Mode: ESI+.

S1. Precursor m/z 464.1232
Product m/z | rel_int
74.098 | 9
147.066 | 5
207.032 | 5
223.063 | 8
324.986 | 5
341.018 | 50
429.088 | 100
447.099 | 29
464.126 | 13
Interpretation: Likely siloxane background ion. (p = 0.95). RT 3.6 min.

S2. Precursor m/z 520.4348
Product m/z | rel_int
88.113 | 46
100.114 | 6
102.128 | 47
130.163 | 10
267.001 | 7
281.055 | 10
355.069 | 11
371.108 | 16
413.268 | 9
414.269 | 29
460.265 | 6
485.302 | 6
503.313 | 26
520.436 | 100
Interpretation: Small ions: 102.128 C6H16N+, 100.114 C6H14N+, 88.113 C5H14N+. Formula: undetermined. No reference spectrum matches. RT 4.7 min.

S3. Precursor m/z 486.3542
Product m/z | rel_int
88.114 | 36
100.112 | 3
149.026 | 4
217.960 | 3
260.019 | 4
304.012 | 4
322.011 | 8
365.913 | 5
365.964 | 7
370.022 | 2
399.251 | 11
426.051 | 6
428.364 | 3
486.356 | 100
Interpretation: Best ion formula, uncertain: C28H49NNaO4+. Another ion of the same compound would help confirm this. (p = 0.64). RT 4.1 min.
Peak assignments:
- 486.356 precursor
- 399.251 C23H36NaO4+ (loss of C5H13N)
- 100.112 C6H14N+
- 88.114 C5H14N+

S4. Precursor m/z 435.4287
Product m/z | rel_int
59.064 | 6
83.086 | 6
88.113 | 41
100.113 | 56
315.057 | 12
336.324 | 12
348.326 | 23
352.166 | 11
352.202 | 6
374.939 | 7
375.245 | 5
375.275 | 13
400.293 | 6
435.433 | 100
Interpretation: Best ion formula, uncertain: C28H55N2O+. This scan alone may not settle the call. (p = 0.72). RT 4.0 min.
Peak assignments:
- 435.433 precursor
- 348.326 C23H42NO+ (loss of C5H13N)
- 336.324 C22H42NO+ (loss of C6H13N)
- 100.113 C6H14N+
- 88.113 C5H14N+
- 83.086 C6H11+

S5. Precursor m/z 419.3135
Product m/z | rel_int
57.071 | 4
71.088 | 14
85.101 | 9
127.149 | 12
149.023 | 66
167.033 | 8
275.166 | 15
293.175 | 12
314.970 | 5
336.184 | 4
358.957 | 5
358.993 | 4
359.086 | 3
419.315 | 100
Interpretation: [M+H]+ of C26H42O4; probably Diisononyl phthalate, CC(C)CCCCCCOC(=O)c1ccccc1C(=O)OCCCCCCC(C)C or a near isomer. Likely class: Benzene and substituted derivatives. This scan alone may not settle the call. (p = 0.71). RT 4.0 min.
Candidates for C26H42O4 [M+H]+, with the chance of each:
- Diisononyl phthalate, CC(C)CCCCCCOC(=O)c1ccccc1C(=O)OCCCCCCC(C)C (71%)
- Bis(3,5,5-trimethylhexyl) phthalate, CC(CCOC(=O)c1ccccc1C(=O)OCCC(C)CC(C)(C)C)CC(C)(C)C (7%)
- other (22%)
Peak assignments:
- 419.315 precursor
- 293.175 C17H25O4+
- 275.166 C17H23O3+
- 167.033 C8H7O4+
- 149.023 C8H5O3+
- 127.149 C9H19+
- 85.101 C6H13+
- 57.071 C4H9+

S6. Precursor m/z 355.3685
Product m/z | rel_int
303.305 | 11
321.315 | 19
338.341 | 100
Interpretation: Best ion formula, uncertain: C22H47N2O+. (p = 0.81). RT 4.5 min.
Peak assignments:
- 338.341 C22H44NO+ (loss of NH3)

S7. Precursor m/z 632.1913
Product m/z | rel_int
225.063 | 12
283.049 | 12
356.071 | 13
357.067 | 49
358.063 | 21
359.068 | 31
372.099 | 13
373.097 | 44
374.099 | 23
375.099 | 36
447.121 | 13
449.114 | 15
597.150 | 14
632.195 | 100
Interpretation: Formula candidates: C25H34N3O16+ (100% of fragment height). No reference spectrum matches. RT 3.9 min.

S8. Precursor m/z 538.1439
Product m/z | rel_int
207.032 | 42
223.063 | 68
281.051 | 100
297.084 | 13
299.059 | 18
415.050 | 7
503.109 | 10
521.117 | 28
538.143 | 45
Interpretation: Neutral losses: NH3 to 521.117, H2O + NH3 to 503.109. Formula: undetermined. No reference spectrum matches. RT 4.4 min.

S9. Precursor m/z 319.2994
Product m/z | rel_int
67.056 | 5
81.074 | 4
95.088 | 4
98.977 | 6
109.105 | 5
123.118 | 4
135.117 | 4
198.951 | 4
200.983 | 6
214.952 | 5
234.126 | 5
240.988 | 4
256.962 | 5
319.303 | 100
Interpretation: The ion is C22H39O+. Another ion of the same compound would help confirm this. RT 3.8 min.

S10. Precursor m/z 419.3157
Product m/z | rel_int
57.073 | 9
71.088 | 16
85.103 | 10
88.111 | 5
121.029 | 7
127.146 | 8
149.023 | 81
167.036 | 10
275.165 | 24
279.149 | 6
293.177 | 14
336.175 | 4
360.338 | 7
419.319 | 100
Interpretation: Likely formula C26H42O4 ([M+H]+, ion C26H43O4+). Likely class: Benzene and substituted derivatives. This scan alone may not settle the call. (p = 0.71). RT 4.4 min.
Candidates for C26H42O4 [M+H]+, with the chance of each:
- Diisononyl phthalate, CC(C)CCCCCCOC(=O)c1ccccc1C(=O)OCCCCCCC(C)C (15%)
- 2-(15-methylheptadecoxycarbonyl)benzoic acid, CCC(C)CCCCCCCCCCCCCCOC(=O)c1ccccc1C(=O)O (12%)
- bis(4,6-dimethylheptyl) benzene-1,2-dicarboxylate, CC(C)CC(C)CCCOC(=O)c1ccccc1C(=O)OCCCC(C)CC(C)C (10%)
- 2-(16-methylheptadecoxycarbonyl)benzoic acid, CC(C)CCCCCCCCCCCCCCCOC(=O)c1ccccc1C(=O)O (9%)
- Octyl decyl phthalate, CCCCCCCCCCOC(=O)c1ccccc1C(=O)OCCCCCCCC (4%)
- other (50%)
Peak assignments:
- 419.319 precursor
- 293.177 C17H25O4+
- 275.165 C17H23O3+
- 149.023 C8H5O3+
- 121.029 C7H5O2+
- 85.103 C6H13+

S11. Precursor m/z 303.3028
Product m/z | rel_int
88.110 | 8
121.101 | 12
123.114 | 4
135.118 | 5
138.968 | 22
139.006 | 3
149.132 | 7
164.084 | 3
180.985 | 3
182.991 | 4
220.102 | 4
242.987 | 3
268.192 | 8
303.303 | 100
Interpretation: Best ion formula, uncertain: C22H39+. This scan alone may not settle the call. RT 4.4 min.

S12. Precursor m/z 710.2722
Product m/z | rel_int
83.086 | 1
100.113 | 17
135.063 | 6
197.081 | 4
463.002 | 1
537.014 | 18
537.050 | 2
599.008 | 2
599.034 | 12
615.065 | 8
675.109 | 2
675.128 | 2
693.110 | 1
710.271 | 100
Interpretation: Small ions: 100.113 C6H14N+, 83.086 C6H11+. Formula: undetermined. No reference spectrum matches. RT 3.9 min.

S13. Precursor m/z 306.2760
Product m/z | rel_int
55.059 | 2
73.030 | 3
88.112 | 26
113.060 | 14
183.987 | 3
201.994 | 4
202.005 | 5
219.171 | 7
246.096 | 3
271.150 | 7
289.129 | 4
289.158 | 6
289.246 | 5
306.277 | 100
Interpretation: Best ion formula, uncertain: C20H36NO+. This scan alone may not settle the call. RT 3.4 min.

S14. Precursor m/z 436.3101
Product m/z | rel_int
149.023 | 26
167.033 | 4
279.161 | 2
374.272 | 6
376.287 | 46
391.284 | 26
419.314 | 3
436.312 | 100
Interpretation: Formula candidates: C22H46NO5S+ (77% of fragment height). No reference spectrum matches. RT 4.5 min.

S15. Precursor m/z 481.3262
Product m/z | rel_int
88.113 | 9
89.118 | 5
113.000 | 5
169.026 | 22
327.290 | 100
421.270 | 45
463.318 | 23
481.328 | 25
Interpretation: Neutral losses: H2O to 463.318. Formula candidates: C26H45N2O6+ (73% of fragment height). Top candidate: [M+H]+ of C26H44N2O6. Assuming C26H45N2O6+: assigned ions: 463.318 C26H43N2O5+, 421.270 C23H37N2O5+, 327.290 C20H39O3+, 169.026 C6H5N2O4+, 113.000 C3HN2O3+, 88.113 C5H14N+. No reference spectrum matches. RT 3.7 min.

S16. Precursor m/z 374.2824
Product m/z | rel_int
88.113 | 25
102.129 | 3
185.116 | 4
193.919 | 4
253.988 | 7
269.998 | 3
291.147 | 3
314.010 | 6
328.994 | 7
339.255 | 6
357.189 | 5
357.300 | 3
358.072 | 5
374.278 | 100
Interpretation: Small ions: 102.129 C6H16N+, 88.113 C5H14N+. Formula: undetermined. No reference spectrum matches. RT 3.8 min.

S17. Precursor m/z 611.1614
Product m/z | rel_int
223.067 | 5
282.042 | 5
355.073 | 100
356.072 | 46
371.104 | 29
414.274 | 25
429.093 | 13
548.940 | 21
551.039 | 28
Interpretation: Likely siloxane background ion. This scan alone may not settle the call. (p = 0.84). RT 4.0 min.

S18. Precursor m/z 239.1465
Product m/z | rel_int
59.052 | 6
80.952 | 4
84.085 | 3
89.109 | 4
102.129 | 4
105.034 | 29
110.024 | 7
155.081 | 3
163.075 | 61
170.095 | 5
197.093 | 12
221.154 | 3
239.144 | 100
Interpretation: Small ions: 102.129 C6H16N+, 89.109 C4H13N2+. Formula: undetermined. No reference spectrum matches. RT 3.9 min.

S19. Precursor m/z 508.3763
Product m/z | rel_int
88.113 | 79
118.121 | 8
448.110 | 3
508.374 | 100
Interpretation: Small ions: 118.121 C6H16NO+, 88.113 C5H14N+. Formula: undetermined. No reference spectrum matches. RT 3.3 min.

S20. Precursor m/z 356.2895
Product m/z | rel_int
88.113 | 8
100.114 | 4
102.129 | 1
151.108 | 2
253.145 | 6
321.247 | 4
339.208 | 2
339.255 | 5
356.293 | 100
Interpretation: Best ion formula, uncertain: C22H39NNaO+. Another ion of the same compound would help confirm this. RT 3.4 min.

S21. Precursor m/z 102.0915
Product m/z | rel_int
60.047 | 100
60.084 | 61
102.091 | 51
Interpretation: Best ion formula, uncertain: C5H12NO+. RT 4.1 min.

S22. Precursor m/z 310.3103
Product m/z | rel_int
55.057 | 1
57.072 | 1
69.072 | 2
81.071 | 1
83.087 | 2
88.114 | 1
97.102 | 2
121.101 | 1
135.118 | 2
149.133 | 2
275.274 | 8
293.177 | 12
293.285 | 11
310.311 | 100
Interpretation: The ion is C20H40NO+. (p = 0.91). RT 3.5 min.
Peak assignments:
- 310.311 precursor
- 293.285 C20H37O+ (loss of NH3)
- 275.274 C20H35+ (loss of H2O + NH3)
- 149.133 C11H17+
- 135.118 C10H15+
- 121.101 C9H13+
- 97.102 C7H13+
- 88.114 C5H14N+
- 83.087 C6H11+
- 81.071 C6H9+

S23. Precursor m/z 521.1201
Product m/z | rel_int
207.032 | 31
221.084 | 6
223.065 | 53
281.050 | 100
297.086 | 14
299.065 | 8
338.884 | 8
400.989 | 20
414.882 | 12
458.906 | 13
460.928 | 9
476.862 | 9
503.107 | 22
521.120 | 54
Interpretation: Likely siloxane background ion. (p = 0.95). RT 4.6 min.

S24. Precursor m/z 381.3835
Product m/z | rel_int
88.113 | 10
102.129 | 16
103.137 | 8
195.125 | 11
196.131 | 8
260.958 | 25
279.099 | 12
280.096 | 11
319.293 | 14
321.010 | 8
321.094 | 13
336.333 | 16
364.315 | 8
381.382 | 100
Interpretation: Small ions: 102.129 C6H16N+, 88.113 C5H14N+. Formula: undetermined. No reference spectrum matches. RT 3.8 min.

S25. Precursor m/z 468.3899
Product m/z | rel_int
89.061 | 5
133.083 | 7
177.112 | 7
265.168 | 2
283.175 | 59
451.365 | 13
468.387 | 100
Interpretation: Tentatively Hexaethylene glycol monododecyl ether, CCCCCCCCCCCCOCCOCCOCCOCCOCCOCCO or a related isomer (C24H50O7, [M+NH4]+). Likely class: Organooxygen compounds. (p = 0.51). RT 4.4 min.
Candidates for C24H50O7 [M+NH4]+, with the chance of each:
- Hexaethylene glycol monododecyl ether, CCCCCCCCCCCCOCCOCCOCCOCCOCCOCCO (27%)
- CCCCCCCCCCC(C)OCCOCCOCCOCCOCCOCCO (in silico) (4%)
- CCCCCCCC(CCCC)OCCOCCOCCOCCOCCOCCO (3%)
- other (66%)
Peak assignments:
- 468.387 precursor
- 451.365 C24H51O7+ (loss of NH3)
- 283.175 C12H27O7+

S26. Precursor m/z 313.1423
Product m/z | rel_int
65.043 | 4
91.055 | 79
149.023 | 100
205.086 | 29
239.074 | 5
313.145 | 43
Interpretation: [M+H]+ of C19H20O4; probably Benzyl butyl phthalate, CCCCOC(=O)c1ccccc1C(=O)OCc1ccccc1 or a near isomer. Likely class: Benzene and substituted derivatives. (p = 0.81). RT 4.3 min.
Candidates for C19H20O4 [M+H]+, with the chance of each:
- Benzyl butyl phthalate, CCCCOC(=O)c1ccccc1C(=O)OCc1ccccc1 (45%)
- other (55%)
Peak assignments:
- 313.145 precursor
- 205.086 C12H13O3+
- 149.023 C8H5O3+
- 91.055 C7H7+

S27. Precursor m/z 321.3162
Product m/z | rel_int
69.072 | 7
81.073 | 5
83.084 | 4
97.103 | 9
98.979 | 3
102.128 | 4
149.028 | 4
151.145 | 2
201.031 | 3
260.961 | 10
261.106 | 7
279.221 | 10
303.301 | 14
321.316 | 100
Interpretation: Small ions: 102.128 C6H16N+, 97.103 C7H13+. Formula: undetermined. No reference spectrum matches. RT 4.4 min.

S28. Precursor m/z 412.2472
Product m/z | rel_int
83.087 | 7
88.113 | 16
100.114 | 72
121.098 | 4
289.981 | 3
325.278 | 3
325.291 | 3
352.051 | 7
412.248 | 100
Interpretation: Small ions: 100.114 C6H14N+, 88.113 C5H14N+, 83.087 C6H11+. Formula candidates: C25H34NO4+ (37% of fragment height). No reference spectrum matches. RT 3.6 min.

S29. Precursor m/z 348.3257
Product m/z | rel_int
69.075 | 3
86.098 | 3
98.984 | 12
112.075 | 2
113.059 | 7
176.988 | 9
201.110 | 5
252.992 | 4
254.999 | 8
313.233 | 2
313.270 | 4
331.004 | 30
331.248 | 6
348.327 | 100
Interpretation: Small ions: 86.098 C5H12N+. Formula: undetermined. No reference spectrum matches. RT 3.4 min.

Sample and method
Organism or sample type: Rattus norvegicus
Material: lipid standards
Method: RP LC-QTOF
Dataset: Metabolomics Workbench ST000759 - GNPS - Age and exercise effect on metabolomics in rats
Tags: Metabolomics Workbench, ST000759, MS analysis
